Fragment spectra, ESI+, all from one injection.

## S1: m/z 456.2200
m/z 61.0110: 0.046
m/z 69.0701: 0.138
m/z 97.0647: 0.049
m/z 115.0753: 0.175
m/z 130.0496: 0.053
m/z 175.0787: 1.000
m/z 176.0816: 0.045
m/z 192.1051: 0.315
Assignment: Low-mass fragments fit 130.0496 C5H8NO3+, 115.0753 C6H11O2+, 69.0701 C5H9+. tR 107 s.

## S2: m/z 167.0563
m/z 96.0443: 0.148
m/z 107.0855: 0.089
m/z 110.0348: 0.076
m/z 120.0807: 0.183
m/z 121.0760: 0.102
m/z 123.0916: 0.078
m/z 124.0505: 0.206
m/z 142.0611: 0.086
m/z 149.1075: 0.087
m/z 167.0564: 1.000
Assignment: C6H7N4O2+; most likely C6H6N4O2 as [M+H]+. No structure assigned. tR 98 s.

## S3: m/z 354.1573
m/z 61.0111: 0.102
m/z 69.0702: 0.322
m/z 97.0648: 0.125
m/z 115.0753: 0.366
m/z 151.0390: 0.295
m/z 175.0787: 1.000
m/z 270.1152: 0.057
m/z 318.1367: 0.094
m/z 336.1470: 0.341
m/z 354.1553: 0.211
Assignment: C14H28NO7S+; most likely C14H27NO7S as [M+H]+. No structure assigned. tR 110 s.
Annotated peaks: 61.0111: C2H5S+; 69.0702: C5H9+; 97.0648: C6H9O+; 115.0753: C6H11O2+; 151.0390: C8H7O3+; 175.0787: C8H15O2S+ (C6H13NO5 lost); 270.1152: C13H20NO3S+ (CH8O4 lost); 318.1367: C14H24NO5S+ (2 H2O lost); 336.1470: C14H26NO6S+ (H2O lost); 354.1553: C14H28NO7S+ precursor

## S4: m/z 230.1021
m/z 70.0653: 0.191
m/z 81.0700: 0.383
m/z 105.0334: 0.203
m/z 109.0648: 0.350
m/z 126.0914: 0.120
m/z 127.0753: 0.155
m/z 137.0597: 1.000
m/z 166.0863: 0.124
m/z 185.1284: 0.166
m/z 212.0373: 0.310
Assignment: Tentatively the lipid FA 8:2;O2 amide of glycine (C10H15NO5, [M+H]+). tR 99 s.
Annotated peaks: 70.0653: C4H8N+ (C6H8O5 lost); 81.0700: C6H9+ (C4H7NO5 lost); 105.0334: C7H5O+ (C3H11NO4 lost); 109.0648: C7H9O+ (C3H7NO4 lost); 126.0914: C7H12NO+ (C3H4O4 lost); 127.0753: C7H11O2+ (C3H5NO3 lost); 137.0597: C8H9O2+ (C2H7NO3 lost); 166.0863: C9H12NO2+ (CH2O2 + H2O lost)

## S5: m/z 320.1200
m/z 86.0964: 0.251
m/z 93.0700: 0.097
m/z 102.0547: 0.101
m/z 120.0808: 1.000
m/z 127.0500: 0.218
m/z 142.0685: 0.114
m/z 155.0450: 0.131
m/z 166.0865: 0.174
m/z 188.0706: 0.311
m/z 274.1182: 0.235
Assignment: Low-mass fragments fit 166.0865 C9H12NO2+, 155.0450 C6H7N2O3+, 127.0500 C5H7N2O2+, 120.0808 C8H10N+, 102.0547 C4H8NO2+, 93.0700 C7H9+, 86.0964 C5H12N+. Possible markers: 120.0808 (phenylalanine immonium), 86.0964 (leucine or isoleucine immonium). tR 105 s.

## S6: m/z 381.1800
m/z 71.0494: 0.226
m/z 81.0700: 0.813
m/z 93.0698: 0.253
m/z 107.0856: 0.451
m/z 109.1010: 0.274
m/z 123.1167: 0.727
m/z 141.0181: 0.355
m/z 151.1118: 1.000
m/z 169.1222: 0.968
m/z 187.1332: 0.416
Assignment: Candidate ion formulas, none certain: C22H25N2O4+ (score 0.76, explains 95%). If right, neutral C22H24N2O4, [M+H]+. Under C22H25N2O4+: fragments: 187.1332 C10H19O3+, 169.1222 C10H17O2+, 151.1118 C10H15O+, 141.0181 C6H5O4+, 123.1167 C9H15+, 109.1010 C8H13+, 107.0856 C8H11+, 93.0698 C7H9+, 81.0700 C6H9+, 71.0494 C4H7O+. tR 109 s.

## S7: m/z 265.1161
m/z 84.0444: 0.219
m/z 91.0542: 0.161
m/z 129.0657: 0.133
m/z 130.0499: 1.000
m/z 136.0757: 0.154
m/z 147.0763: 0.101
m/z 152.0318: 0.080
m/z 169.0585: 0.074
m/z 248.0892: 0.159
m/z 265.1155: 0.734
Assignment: Ion formula probably C11H18N2NaO4+. A better scan would help confirm this. tR 108 s.
Annotated peaks: 84.0444: C4H6NO+ (C7H12NNaO3 lost); 91.0542: C7H7+ (C4H11N2NaO4 lost); 129.0657: C5H9N2O2+ (C6H9NaO2 lost); 130.0499: C5H8NO3+ (C6H10NNaO lost); 136.0757: C8H10NO+ (C3H8NNaO3 lost); 147.0763: C5H11N2O3+ (C6H7NaO lost); 152.0318: C5H7NNaO3+ (C6H11NO lost); 169.0585: C5H10N2NaO3+ (C6H8O lost); 248.0892: C11H15NNaO4+ (NH3 lost); 265.1155: C11H18N2NaO4+ precursor

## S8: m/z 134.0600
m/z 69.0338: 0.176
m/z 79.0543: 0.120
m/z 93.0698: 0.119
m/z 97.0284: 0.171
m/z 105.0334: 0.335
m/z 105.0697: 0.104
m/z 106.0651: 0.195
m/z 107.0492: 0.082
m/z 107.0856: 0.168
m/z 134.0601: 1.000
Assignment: C8H8NO+; most likely C8H7NO as [M+H]+. No structure assigned. tR 108 s.
Annotated peaks: 69.0338: C4H5O+ (C4H3N lost); 79.0543: C6H7+ (C2HNO lost); 105.0334: C7H5O+ (CH3N lost); 106.0651: C7H8N+ (CO lost); 107.0492: C7H7O+ (HCN lost); 134.0601: C8H8NO+ precursor
Structure candidates for C8H7NO [M+H]+, most likely first: 2-Oxindole, O=C1Cc2ccccc2N1 (0.22); 3-hydroxyindole, Oc1c[nH]c2ccccc12 (0.13); Mandelonitrile, N#CC(O)c1ccccc1 (0.07); 5-hydroxyindole, Oc1ccc2[nH]ccc2c1 (0.03); none of these (0.55)

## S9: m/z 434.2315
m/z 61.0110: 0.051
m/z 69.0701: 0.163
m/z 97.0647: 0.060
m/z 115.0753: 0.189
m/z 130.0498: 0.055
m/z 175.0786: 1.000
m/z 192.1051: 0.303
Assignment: Candidate ion formulas, none certain: C19H36N3O6S+ (score 0.66, explains 98%). If right, neutral C19H35N3O6S, [M+H]+. Under C19H36N3O6S+: assigned ions: 192.1051 C8H18NO2S+, 175.0786 C8H15O2S+, 130.0498 C5H8NO3+, 115.0753 C6H11O2+, 97.0647 C6H9O+, 69.0701 C5H9+, 61.0110 C2H5S+. tR 106 s.

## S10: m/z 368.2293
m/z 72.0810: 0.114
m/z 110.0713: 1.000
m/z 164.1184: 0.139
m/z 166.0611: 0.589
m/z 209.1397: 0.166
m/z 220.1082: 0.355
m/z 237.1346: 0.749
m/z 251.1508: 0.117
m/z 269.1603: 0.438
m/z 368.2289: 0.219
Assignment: [M+H]+ of C17H29N5O4; a weak lead is CC(C)CC(NC(=O)C(Cc1cnc[nH]1)NC(=O)C(N)C(C)C)C(=O)O or something close to it. Likely class: Polypeptides. tR 104 s.
Annotated peaks: 72.0810: C4H10N+; 110.0713: C5H8N3+; 164.1184: C9H14N3+; 166.0611: C7H8N3O2+; 209.1397: C10H17N4O+ (C7H13NO3 lost); 220.1082: C11H14N3O2+ (C6H16N2O2 lost); 237.1346: C11H17N4O2+ (C6H13NO2 lost); 251.1508: C12H19N4O2+ (C5H11NO2 lost); 269.1603: C12H21N4O3+ (C5H9NO lost); 368.2289: C17H30N5O4+ precursor
Structure candidates for C17H29N5O4 [M+H]+, most likely first: CCC(C)C(NC(=O)C(Cc1cnc[nH]1)NC(=O)C(N)C(C)C)C(=O)O (0.12); CC(C)CC(NC(=O)C(Cc1cnc[nH]1)NC(=O)C(N)C(C)C)C(=O)O (0.12); none of these (0.76)

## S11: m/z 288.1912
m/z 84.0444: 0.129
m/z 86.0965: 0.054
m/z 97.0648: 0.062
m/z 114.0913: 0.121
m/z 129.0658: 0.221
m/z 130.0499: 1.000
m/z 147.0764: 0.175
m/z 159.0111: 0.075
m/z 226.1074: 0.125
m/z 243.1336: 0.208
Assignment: Likely the lipid FA 8:1 amide of glutamine (C13H22N2O4, [M+NH4]+). tR 102 s.
Annotated peaks: 84.0444: C4H6NO+; 86.0965: C5H12N+; 97.0648: C6H9O+ (C7H17N3O3 lost); 114.0913: C6H12NO+ (C7H14N2O3 lost); 129.0658: C5H9N2O2+ (C8H17NO2 lost); 130.0499: C5H8NO3+ (C8H18N2O lost); 147.0764: C5H11N2O3+ (C8H15NO lost); 243.1336: C11H19N2O4+ (C2H7N lost)

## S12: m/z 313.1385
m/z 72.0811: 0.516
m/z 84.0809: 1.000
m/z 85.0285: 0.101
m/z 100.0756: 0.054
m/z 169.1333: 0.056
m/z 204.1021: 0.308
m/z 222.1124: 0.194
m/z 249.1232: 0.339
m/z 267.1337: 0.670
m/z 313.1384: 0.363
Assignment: C14H21N2O6+; most likely C14H20N2O6 as [M+H]+. No structure assigned. A better scan would help confirm this. tR 105 s.
Annotated peaks: 72.0811: C4H10N+; 84.0809: C5H10N+; 85.0285: C4H5O2+; 100.0756: C5H10NO+; 169.1333: C9H17N2O+ (C5H4O5 lost); 204.1021: C12H14NO2+ (C2H7NO4 lost); 222.1124: C12H16NO3+ (C2H5NO3 lost); 249.1232: C13H17N2O3+ (CH2O2 + H2O lost); 267.1337: C13H19N2O4+ (CH2O2 lost); 313.1384: C14H21N2O6+ precursor

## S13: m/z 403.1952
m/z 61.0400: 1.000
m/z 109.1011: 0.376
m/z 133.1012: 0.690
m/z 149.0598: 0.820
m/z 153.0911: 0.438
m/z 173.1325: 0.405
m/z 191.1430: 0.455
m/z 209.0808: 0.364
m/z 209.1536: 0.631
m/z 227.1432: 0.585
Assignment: Low-mass fragments fit 173.1325 C13H17+, 133.1012 C10H13+, 109.1011 C8H13+. tR 105 s.

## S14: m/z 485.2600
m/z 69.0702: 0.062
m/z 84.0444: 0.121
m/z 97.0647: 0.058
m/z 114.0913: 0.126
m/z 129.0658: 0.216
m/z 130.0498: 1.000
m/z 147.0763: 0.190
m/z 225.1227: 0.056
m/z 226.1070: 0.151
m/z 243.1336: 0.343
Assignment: Ion formula probably C22H37N4O8+. tR 99 s.
Annotated peaks: 69.0702: C5H9+; 84.0444: C4H6NO+; 97.0647: C6H9O+; 114.0913: C6H12NO+; 129.0658: C5H9N2O2+; 130.0498: C5H8NO3+; 147.0763: C5H11N2O3+; 225.1227: C11H17N2O3+; 226.1070: C11H16NO4+; 243.1336: C11H19N2O4+

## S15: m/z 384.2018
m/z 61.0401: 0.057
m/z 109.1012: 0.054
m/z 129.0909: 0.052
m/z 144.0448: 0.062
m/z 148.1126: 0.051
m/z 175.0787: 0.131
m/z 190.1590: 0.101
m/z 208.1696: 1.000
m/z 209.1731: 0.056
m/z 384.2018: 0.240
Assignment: Precursor loses C6H8O6 to 208.1696. Low-mass fragments fit 148.1126 C10H14N+, 129.0909 C7H13O2+, 109.1012 C8H13+. tR 111 s.

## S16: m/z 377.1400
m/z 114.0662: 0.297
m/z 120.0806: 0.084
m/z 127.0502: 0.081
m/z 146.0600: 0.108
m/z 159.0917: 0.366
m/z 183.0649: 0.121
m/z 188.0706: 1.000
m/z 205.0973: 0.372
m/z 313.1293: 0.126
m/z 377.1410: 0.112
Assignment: Low-mass fragments fit 159.0917 C10H11N2+, 127.0502 C5H7N2O2+, 120.0806 C8H10N+, 114.0662 C4H8N3O+. Possible markers: 159.0917 (tryptophan immonium). tR 106 s.

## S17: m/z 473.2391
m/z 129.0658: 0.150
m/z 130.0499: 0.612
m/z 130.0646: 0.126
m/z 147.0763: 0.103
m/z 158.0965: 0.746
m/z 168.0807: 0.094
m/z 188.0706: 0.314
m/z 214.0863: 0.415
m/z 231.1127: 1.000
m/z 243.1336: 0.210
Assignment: Ion formula probably C24H33N4O6+. tR 107 s.
Annotated peaks: 129.0658: C5H9N2O2+; 130.0499: C5H8NO3+; 130.0646: C9H8N+; 147.0763: C5H11N2O3+; 158.0965: C11H12N+; 168.0807: C12H10N+; 188.0706: C11H10NO2+; 214.0863: C13H12NO2+; 231.1127: C13H15N2O2+; 243.1336: C11H19N2O4+

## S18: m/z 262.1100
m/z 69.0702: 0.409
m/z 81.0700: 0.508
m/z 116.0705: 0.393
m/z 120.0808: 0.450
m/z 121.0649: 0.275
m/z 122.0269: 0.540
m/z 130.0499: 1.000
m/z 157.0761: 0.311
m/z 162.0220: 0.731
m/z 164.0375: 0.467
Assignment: Ion formula probably C11H20NO4S+. A better scan would help confirm this. tR 99 s.
Annotated peaks: 69.0702: C5H9+ (C6H11NO4S lost); 81.0700: C6H9+ (C5H11NO4S lost); 116.0705: C5H10NO2+ (C6H10O2S lost); 120.0808: C8H10N+ (C3H10O4S lost); 121.0649: C8H9O+ (C3H11NO3S lost); 122.0269: C3H8NO2S+ (C8H12O2 lost); 130.0499: C5H8NO3+ (C6H12OS lost); 162.0220: C5H8NO3S+ (C6H12O lost); 164.0375: C5H10NO3S+ (C6H10O lost)

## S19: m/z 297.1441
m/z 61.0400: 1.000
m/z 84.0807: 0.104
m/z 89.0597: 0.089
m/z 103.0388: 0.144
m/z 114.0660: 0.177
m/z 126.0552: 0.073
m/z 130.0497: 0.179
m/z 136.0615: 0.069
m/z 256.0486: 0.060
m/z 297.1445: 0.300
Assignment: Ion formula probably C14H21N2O5+. This spectrum alone may not be enough to confirm it. tR 100 s.
Annotated peaks: 84.0807: C5H10N+; 89.0597: C4H9O2+; 103.0388: C4H7O3+ (C10H14N2O2 lost); 126.0552: C6H8NO2+ (C8H13NO3 lost); 130.0497: C5H8NO3+ (C9H13NO2 lost); 297.1445: C14H21N2O5+ precursor

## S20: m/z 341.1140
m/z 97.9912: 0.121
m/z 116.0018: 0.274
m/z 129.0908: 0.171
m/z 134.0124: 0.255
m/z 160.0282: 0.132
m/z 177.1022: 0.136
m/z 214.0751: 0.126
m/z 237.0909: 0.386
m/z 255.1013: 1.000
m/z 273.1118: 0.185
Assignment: Reads as metal adduct ion. tR 100 s.

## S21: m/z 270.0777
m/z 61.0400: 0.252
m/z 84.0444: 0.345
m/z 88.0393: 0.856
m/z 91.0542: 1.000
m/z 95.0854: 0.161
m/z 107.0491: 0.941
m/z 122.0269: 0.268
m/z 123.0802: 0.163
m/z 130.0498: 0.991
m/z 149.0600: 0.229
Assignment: C12H16NO4S+; most likely C12H15NO4S as [M+H]+. No structure assigned. tR 103 s.
Annotated peaks: 84.0444: C4H6NO+ (C8H10O3S lost); 88.0393: C3H6NO2+ (C9H10O2S lost); 91.0542: C7H7+ (C5H9NO4S lost); 95.0854: C7H11+ (C5H5NO4S lost); 107.0491: C7H7O+ (C5H9NO3S lost); 122.0269: C3H8NO2S+ (C9H8O2 lost); 123.0802: C8H11O+ (C4H5NO3S lost); 130.0498: C5H8NO3+ (C7H8OS lost); 149.0600: C9H9O2+ (C3H7NO2S lost)
Structure candidates for C12H15NO4S [M+H]+, most likely first: 2-acetamido-3-benzylsulfinylpropanoic acid, CC(=O)NC(C[S+]([O-])Cc1ccccc1)C(=O)O (0.34); none of these (0.66)

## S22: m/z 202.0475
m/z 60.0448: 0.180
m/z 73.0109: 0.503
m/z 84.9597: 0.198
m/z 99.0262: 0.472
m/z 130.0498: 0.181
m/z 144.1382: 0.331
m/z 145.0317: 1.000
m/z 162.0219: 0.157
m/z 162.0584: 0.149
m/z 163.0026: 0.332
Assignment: Ion formula probably C9H9NNaO3+. This ion alone may not settle the call. Much of the strong signal is not assigned to this ion. tR 107 s.

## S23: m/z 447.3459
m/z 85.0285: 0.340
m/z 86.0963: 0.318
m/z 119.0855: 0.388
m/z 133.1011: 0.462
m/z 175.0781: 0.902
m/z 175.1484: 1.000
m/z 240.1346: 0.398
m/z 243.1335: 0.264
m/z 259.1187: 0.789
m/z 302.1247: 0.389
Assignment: Low-mass fragments fit 133.1011 C10H13+, 119.0855 C9H11+, 86.0963 C5H12N+, 85.0285 C4H5O2+. Possible markers: 86.0963 (leucine or isoleucine immonium). tR 110 s.

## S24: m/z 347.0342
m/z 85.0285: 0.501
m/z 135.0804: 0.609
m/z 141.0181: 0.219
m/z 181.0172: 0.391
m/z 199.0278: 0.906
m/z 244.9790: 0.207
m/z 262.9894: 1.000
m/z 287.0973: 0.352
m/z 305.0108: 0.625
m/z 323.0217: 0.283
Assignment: Low-mass fragments fit 135.0804 C9H11O+, 85.0285 C4H5O2+. tR 110 s.

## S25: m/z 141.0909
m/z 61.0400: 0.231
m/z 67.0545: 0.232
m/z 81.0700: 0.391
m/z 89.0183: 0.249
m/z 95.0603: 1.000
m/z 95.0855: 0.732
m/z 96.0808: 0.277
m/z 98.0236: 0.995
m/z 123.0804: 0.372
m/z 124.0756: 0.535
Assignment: C8H13O2+; most likely C8H12O2 as [M+H]+. No structure assigned. tR 100 s.

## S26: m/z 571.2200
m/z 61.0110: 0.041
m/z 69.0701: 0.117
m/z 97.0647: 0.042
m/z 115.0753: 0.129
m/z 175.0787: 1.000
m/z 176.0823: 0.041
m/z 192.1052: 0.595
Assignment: Low-mass fragments fit 115.0753 C6H11O2+, 69.0701 C5H9+. tR 108 s.

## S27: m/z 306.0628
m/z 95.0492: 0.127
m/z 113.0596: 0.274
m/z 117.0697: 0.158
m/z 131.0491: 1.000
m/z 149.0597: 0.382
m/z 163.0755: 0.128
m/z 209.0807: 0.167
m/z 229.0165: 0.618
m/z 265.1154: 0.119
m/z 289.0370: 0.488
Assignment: Ion formula probably C11H16NO7S+. tR 102 s.
Annotated peaks: 95.0492: C6H7O+; 113.0596: C6H9O2+ (C5H7NO5S lost); 117.0697: C9H9+ (C2H7NO7S lost); 131.0491: C9H7O+ (C2H9NO6S lost); 149.0597: C9H9O2+ (C2H7NO5S lost); 163.0755: C10H11O2+ (CH5NO5S lost); 209.0807: C11H13O4+ (H3NO3S lost); 229.0165: C9H9O5S+ (C2H7NO2 lost); 289.0370: C11H13O7S+ (NH3 lost)
Structure candidates for C11H12O7S [M+NH4]+, most likely first: O=C1CCC(Cc2ccc(O)c(OS(=O)(=O)O)c2)O1 (0.16); O=C1CCC(Cc2ccc(OS(=O)(=O)O)c(O)c2)O1 (0.04); none of these (0.80)

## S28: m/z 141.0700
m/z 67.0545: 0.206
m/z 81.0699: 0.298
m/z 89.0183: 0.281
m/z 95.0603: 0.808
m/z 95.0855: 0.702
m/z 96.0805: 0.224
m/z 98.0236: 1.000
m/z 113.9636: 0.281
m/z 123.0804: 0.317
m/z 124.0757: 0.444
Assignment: No confident match or formula. tR 101 s.

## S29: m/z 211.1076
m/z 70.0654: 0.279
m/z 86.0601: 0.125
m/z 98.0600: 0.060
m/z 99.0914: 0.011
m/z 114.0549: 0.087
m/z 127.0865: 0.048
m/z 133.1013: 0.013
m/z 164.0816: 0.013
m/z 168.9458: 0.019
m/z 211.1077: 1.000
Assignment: [M+H]+ of C10H14N2O3; a weak lead is Cyclic-Pro-hyp, O=C1C2CC(O)CN2C(=O)C2CCCN12 or something close to it. tR 103 s.
Annotated peaks: 70.0654: C4H8N+ (C6H7NO3 lost); 86.0601: C4H8NO+ (C6H7NO2 lost); 98.0600: C5H8NO+ (C5H7NO2 lost); 99.0914: C5H11N2+ (C5H4O3 lost); 114.0549: C5H8NO2+ (C5H7NO lost); 127.0865: C6H11N2O+ (C4H4O2 lost); 211.1077: C10H15N2O3+ precursor
Structure candidates for C10H14N2O3 [M+H]+, most likely first: Cyclic-Pro-hyp, O=C1C2CC(O)CN2C(=O)C2CCCN12 (0.58); none of these (0.42)

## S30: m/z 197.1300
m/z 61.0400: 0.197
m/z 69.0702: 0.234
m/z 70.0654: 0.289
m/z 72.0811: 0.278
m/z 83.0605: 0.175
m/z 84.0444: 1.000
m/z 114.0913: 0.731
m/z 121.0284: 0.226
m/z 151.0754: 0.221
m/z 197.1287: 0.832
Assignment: Low-mass fragments fit 114.0913 C6H12NO+, 84.0444 C4H6NO+, 83.0605 C4H7N2+, 72.0811 C4H10N+, 70.0654 C4H8N+, 69.0702 C5H9+. Possible markers: 84.0444 (glutamate or glutamine fragment), 70.0654 (proline immonium). tR 103 s.

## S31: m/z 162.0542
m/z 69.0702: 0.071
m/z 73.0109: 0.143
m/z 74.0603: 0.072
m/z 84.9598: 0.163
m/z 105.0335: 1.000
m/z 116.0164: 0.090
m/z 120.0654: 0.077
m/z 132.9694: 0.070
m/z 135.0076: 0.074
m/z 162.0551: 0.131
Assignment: Ion formula probably C9H8NO2+. tR 104 s.
Annotated peaks: 105.0335: C7H5O+ (C2H3NO lost); 162.0551: C9H8NO2+ precursor
Structure candidates for C9H9NO3 [M+H-H2O]+, most likely first: Hippuric acid, O=C(O)CNC(=O)c1ccccc1 (0.18); none of these (0.82)

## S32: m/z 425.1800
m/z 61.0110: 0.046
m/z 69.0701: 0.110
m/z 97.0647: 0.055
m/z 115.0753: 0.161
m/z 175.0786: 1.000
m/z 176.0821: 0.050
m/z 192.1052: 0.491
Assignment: Ion formula probably C19H30NaO9+. This ion alone may not settle the call. Much of the strong signal is not assigned to this ion. tR 108 s.

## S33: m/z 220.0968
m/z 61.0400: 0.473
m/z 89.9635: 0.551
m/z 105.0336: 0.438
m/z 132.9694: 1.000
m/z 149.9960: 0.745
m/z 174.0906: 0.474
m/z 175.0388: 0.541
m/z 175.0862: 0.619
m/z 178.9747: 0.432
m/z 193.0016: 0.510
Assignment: The ion is C12H14NO3+. This ion alone may not settle the call. Much of the strong signal is not assigned to this ion. tR 109 s.

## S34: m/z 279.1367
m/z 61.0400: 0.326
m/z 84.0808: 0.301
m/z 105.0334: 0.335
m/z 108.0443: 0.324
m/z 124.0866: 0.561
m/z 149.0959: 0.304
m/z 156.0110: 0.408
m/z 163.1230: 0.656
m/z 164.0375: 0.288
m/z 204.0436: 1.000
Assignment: Low-mass fragments fit 163.1230 C10H15N2+, 149.0959 C10H13O+, 124.0866 C6H10N3+, 84.0808 C5H10N+. Possible markers: 84.0808 (lysine or pipecolate immonium). tR 109 s.

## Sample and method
Source: Homo sapiens
MS platform: Q Exactive
Preparation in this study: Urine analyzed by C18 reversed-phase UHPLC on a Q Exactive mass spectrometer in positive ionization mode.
Material: urine
Clinical group: type 1 diabetes
Method: C18 RP-UHPLC positive mode, Q Exactive
Project: SEED Grants - - Urine
